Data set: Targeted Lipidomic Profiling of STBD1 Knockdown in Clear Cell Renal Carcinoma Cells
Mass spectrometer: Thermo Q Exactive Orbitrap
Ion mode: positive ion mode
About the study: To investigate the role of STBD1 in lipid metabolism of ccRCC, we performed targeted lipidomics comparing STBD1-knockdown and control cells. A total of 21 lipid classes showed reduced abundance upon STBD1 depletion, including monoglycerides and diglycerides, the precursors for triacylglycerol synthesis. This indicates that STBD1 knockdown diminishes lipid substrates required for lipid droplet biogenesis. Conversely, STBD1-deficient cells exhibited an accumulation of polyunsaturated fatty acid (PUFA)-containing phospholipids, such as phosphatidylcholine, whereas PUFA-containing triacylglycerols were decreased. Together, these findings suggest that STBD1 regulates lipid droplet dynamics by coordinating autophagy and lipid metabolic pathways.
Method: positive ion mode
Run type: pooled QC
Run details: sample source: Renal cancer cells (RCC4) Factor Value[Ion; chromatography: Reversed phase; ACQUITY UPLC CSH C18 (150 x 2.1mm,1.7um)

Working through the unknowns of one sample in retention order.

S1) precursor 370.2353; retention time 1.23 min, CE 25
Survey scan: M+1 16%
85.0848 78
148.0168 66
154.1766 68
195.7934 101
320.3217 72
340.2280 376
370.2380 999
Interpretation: The ion is C18H37KNO4+. Another ion of the same compound would help confirm this.

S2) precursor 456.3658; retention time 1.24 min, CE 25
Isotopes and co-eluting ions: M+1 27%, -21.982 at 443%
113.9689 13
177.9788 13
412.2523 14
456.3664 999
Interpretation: The ion is C24H51NNaO5+. Another ion of the same compound would help confirm this.

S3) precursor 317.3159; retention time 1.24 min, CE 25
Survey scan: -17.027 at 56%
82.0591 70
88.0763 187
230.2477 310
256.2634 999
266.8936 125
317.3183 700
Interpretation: Best ion formula, uncertain: C18H41N2O2+. Another ion of the same compound would help confirm this.

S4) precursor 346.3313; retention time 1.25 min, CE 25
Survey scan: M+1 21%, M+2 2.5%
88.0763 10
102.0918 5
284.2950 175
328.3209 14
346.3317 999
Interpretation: The ion is C20H44NO3+.

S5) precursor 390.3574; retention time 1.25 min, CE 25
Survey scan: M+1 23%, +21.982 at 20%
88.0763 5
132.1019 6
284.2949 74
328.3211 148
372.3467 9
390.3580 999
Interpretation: Best ion formula, uncertain: C22H48NO4+.

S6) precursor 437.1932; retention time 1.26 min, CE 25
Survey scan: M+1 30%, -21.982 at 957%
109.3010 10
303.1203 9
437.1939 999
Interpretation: Best ion formula, uncertain: C24H30NaO6+. This scan alone may not settle the call.

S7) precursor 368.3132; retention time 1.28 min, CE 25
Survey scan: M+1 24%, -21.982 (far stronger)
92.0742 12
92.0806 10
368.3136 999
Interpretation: The ion is C20H43NNaO3+. Another ion of the same compound would help confirm this.

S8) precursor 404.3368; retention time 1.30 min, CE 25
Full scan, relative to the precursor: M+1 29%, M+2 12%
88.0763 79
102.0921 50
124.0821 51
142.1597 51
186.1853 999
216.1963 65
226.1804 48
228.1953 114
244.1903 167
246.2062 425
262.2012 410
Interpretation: Small ions: 142.1597 C9H20N+, 88.0763 C4H10NO+.
